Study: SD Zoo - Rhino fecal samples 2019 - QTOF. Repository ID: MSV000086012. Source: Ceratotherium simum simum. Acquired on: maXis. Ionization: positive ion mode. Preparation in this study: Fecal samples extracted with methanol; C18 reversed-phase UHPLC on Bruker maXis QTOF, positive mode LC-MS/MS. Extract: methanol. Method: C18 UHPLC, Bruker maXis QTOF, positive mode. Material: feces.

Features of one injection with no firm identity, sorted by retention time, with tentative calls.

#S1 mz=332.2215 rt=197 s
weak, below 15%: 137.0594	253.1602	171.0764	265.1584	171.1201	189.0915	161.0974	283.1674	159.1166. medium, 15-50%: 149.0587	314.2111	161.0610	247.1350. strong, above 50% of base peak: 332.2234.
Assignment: Tentative composition C20H30NO3+.

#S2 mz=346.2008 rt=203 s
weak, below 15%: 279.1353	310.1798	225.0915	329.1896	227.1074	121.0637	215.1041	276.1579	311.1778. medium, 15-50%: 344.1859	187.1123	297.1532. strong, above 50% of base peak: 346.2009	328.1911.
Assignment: Tentative composition C20H28NO4+.

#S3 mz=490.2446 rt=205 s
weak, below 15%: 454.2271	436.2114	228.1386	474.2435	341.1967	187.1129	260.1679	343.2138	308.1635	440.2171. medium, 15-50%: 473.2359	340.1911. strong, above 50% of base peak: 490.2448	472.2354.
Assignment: Neutral losses: H2O to 472.2354, 3 H2O to 436.2114.

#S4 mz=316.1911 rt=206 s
weak, below 15%: 235.0735	189.0918 [C12H13O2+]	280.1682 [C19H22NO+]	161.0608	131.0481	145.0636. medium, 15-50%: 241.1216 [C16H17O2+]	225.0898	299.1738	107.0491 [C7H7O+]	229.1291	245.1190. strong, above 50% of base peak: 298.1804 [C19H24NO2+]	316.1907 [C19H26NO3+ (precursor)].
Assignment: C19H26NO3+; most likely C19H25NO3 as [M+H]+. No structure assigned. (p = 0.90).
Candidates for C19H25NO3 [M+H]+, with the chance of each: Mitiglinide, O=C(O)C(CC(=O)N1CC2CCCCC2C1)Cc1ccccc1: 0.36; CCOc1ccc2c3c1OC1CCC(O)C4C(C2)N(C)CCC314: 0.05; COc1ccc2c3c1OCC1CCC4(O)C(C2)N(C)CCC34C1: 0.03; none of these: 0.56

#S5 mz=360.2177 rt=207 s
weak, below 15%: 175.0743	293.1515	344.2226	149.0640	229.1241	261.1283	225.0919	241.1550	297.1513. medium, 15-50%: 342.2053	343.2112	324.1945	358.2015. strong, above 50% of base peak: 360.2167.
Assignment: Tentative composition C21H30NO4+.

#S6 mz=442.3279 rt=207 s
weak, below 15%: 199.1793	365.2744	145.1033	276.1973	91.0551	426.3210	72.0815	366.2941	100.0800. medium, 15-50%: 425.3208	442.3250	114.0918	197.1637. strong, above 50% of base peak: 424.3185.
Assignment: Neutral losses: H2O to 424.3185. Fragments with one fitting formula: 114.0918 C6H12NO+, 72.0815 C4H10N+.

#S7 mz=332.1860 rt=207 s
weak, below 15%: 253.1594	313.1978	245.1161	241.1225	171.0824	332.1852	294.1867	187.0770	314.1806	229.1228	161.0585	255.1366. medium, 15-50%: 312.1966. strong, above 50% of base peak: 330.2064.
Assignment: Tentative composition C19H26NO4+. Some main peaks are unassigned, so the spectrum may be mixed.

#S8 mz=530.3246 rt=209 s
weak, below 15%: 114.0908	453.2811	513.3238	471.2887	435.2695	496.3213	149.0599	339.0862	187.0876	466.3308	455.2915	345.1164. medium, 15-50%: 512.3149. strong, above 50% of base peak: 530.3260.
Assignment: Neutral losses: H2O to 512.3149, C2H5NO2 to 455.2915. Tentative formulas, best first: C32H45NNaO4+, score 0.28.

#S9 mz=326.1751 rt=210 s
weak, below 15%: 107.0492 [C7H7O+]	182.0813 [C9H12NO3+]	237.0913 [C16H13O2+]	265.0838	165.0739	324.1607	326.1750 [C20H24NO3+ (precursor)]	219.0820	241.0862 [C15H13O3+]	126.0910 [C7H12NO+]	277.1213. medium, 15-50%: 136.0756 [C8H10NO+]	247.0752. strong, above 50% of base peak: 164.0705 [C9H10NO2+].
Assignment: Tentative composition C20H24NO3+. (p = 0.70)

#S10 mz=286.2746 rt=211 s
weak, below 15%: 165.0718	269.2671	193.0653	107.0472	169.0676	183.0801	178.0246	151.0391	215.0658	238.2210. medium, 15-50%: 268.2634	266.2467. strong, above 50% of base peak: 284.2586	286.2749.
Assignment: C17H36NO2+; most likely C17H35NO2 as [M+H]+. No structure assigned.

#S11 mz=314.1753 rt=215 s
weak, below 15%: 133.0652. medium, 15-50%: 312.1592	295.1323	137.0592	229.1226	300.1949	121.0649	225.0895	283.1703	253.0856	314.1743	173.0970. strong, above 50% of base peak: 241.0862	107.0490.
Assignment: Tentative formulas, best first: C19H24NO3+, score 0.68. Assuming C19H24NO3+: main product ions: 241.0862 C15H13O3+, 229.1226 C15H17O2+, 173.0970 C12H13O+, 137.0592 C8H9O2+, 133.0652 C9H9O+, 121.0649 C8H9O+, 107.0490 C7H7O+.

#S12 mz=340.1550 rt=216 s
weak, below 15%: 257.0797 [C15H13O4+]	291.1042	281.1169 [C18H17O3+]	243.0650 [C14H11O4+]	239.0685	263.1095	281.0801 [C17H13O4+]	309.1112 [C19H17O4+]	197.0619	294.1577	98.0971 [C6H12N+]	255.0662 [C15H11O4+]	264.1096. strong, above 50% of base peak: 340.1540 [C20H22NO4+ (precursor)].
Assignment: Tentative composition C20H22NO4+. (p = 0.90)

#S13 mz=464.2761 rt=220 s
weak, below 15%: 72.0811 [C4H10N+]	349.2117 [C19H29N2O4+]	135.0982	205.1208	119.0722	133.0648 [C9H9O+]	174.0533	171.0766	148.1118	137.0970	257.0450	321.2202	151.0377. strong, above 50% of base peak: 134.0958 [C9H12N+].
Assignment: Tentative composition C24H38N3O6+. Another ion of the same compound would help confirm this. (p = 0.62)

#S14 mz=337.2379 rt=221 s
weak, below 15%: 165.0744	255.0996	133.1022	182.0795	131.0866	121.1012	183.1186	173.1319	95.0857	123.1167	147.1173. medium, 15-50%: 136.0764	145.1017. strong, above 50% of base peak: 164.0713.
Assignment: C20H33O4+; most likely C20H32O4 as [M+H]+. No structure assigned. Some main peaks are unassigned, so the spectrum may be mixed.

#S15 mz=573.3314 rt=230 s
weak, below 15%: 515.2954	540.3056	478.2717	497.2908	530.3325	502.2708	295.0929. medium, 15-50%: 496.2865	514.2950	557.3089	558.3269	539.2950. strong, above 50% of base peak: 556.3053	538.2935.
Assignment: Neutral losses: NH3 to 556.3053, H2O + NH3 to 538.2935.

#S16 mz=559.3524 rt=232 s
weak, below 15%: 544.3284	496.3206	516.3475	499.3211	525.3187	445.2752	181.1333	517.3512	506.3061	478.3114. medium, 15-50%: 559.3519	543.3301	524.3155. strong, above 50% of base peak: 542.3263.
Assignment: Neutral losses: NH3 to 542.3263, H2O + NH3 to 524.3155. Tentative formulas, best first: C28H52N2O7P+, score 0.29.

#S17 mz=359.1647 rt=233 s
weak, below 15%: 171.0775	146.0708	131.0483 [C9H7O+]	221.0969 [C16H13O+]	163.0747 [C10H11O2+]	265.1206	91.0546 [C7H7+]	224.0844	148.0797. medium, 15-50%: 107.0503	145.0662. strong, above 50% of base peak: 133.0640 [C9H9O+]	239.1072 [C16H15O2+]	147.0801 [C10H11O+].
Assignment: Tentative composition C24H23O3+. (p = 0.62)

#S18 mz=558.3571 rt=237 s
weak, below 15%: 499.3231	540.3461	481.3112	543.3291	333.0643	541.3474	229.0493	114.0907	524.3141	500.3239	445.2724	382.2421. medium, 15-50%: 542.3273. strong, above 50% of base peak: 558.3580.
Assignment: Neutral losses: H2O to 540.3461.

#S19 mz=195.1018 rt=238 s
weak, below 15%: 108.0517	79.0541 [C6H7+]	134.0695	156.0540	93.0686	135.0442 [C8H7O2+]	161.0188	155.0514	131.0845	103.0521. medium, 15-50%: 133.0649 [C9H9O+]	105.0701 [C8H9+]	183.0414. strong, above 50% of base peak: 107.0487 [C7H7O+].
Assignment: C11H15O3+; most likely C11H14O3 as [M+H]+. No structure assigned. (p = 0.74)

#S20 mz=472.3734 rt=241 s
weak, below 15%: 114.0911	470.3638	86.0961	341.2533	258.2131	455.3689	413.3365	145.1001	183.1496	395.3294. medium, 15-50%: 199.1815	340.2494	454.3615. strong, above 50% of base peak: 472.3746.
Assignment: Neutral losses: H2O to 454.3615. Fragments with one fitting formula: 86.0961 C5H12N+. Commonly read as 86.0961 (leucine or isoleucine immonium), though other structures fit. Tentative formulas, best first: C25H50N3O5+, score 0.37.

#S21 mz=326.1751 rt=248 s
weak, below 15%: 239.1078 [C16H15O2+]	281.1176 [C18H17O3+]	107.0479	263.1082	283.1366	276.1159 [C19H16O2+•]. medium, 15-50%: 309.1486 [C20H21O3+]	269.0845	291.1387 [C20H19O2+]	267.1010 [C17H15O3+]	253.0859 [C16H13O3+]	256.1053. strong, above 50% of base peak: 255.1022 [C16H15O3+]	326.1748 [C20H24NO3+ (precursor)].
Assignment: Tentative composition C20H24NO3+. This scan alone may not settle the call. (p = 0.77)

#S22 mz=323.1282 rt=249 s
medium, 15-50%: 255.1017 [C16H15O3+]	188.0840 [C12H12O2+•]	107.0490 [C7H7O+]	225.0930	253.0874	278.1241	147.0809 [C10H11O+]. strong, above 50% of base peak: 147.0439 [C9H7O2+]	277.1233 [C19H17O2+]	295.1323 [C19H19O3+]	305.1183 [C20H17O3+]	119.0492 [C8H7O+]	287.1072 [C20H15O2+]	323.1296 [C20H19O4+ (precursor)].
Assignment: C20H19O4+; most likely C20H18O4 as [M+H]+. No structure assigned. (p = 0.73)

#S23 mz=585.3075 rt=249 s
weak, below 15%: 148.1108	165.1127	570.3185	550.3320	568.3402	516.2881	551.3289	585.3048 [C34H41N4O5+ (precursor)]	474.2756 [C29H36N3O3+]	189.1253	552.3182	534.3013	475.2910. strong, above 50% of base peak: 164.1066 [C10H14NO+].
Assignment: Tentative composition C34H41N4O5+. (p = 0.53)

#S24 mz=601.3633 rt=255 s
weak, below 15%: 540.3342	586.3385. medium, 15-50%: 585.3408	542.3273 [C35H44NO4+]	539.3353	567.3288	558.3587 [C36H48NO4+]	497.3259	524.3163 [C35H42NO3+]	601.3652 [C37H49N2O5+ (precursor)]. strong, above 50% of base peak: 538.3318 [C36H44NO3+]	584.3364 [C37H46NO5+]	496.3225 [C34H42NO2+]	566.3266 [C37H44NO4+].
Assignment: Tentative composition C37H49N2O5+. (p = 0.53)

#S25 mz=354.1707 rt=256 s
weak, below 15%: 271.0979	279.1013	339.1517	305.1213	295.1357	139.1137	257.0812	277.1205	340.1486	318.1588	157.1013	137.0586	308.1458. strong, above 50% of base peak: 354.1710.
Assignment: Tentative composition C21H24NO4+.

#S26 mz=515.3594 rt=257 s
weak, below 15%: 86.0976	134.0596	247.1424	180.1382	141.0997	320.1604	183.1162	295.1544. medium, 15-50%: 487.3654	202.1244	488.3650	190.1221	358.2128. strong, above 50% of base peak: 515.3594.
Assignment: Neutral losses: CO to 487.3654.

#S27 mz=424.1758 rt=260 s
weak, below 15%: 378.1692 [C23H24NO4+]	286.1070 [C16H16NO4+]	240.1007 [C15H14NO2+]	362.1369 [C22H20NO4+]	391.1414 [C23H21NO5+•]	364.1557 [C22H22NO4+]	378.1382	336.1201	165.0554 [C9H9O3+]	321.0996 [C19H15NO4+•]	322.1071 [C19H16NO4+]. medium, 15-50%: 406.1651 [C24H24NO5+]	352.1168 [C20H18NO5+]. strong, above 50% of base peak: 424.1767 [C24H26NO6+ (precursor)].
Assignment: C24H26NO6+; most likely C24H25NO6 as [M+H]+. No structure assigned. (p = 0.83).
Candidates for C24H25NO6 [M+H]+, with the chance of each: COc1ccc(OC)c(C2(O)c3ccc4[nH]c(C)c(OC)c(=O)c4c3C3CCC2O3)c1: 0.09; COc1ccc(C2(O)c3ccc4[nH]c(C)c(OC)c(=O)c4c3C3CCC2O3)cc1OC: 0.08; none of these: 0.83

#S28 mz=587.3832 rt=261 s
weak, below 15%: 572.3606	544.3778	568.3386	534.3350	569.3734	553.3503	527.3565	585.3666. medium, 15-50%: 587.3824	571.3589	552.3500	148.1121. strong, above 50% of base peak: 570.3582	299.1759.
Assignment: Neutral losses: NH3 to 570.3582, HNCO to 544.3778. Fragments with one fitting formula: 148.1121 C10H14N+.

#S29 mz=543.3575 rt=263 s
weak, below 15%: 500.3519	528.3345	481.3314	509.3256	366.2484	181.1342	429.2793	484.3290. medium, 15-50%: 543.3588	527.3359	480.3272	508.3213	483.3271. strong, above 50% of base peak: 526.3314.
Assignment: Neutral losses: NH3 to 526.3314, H2O + NH3 to 508.3213, HNCO to 500.3519.
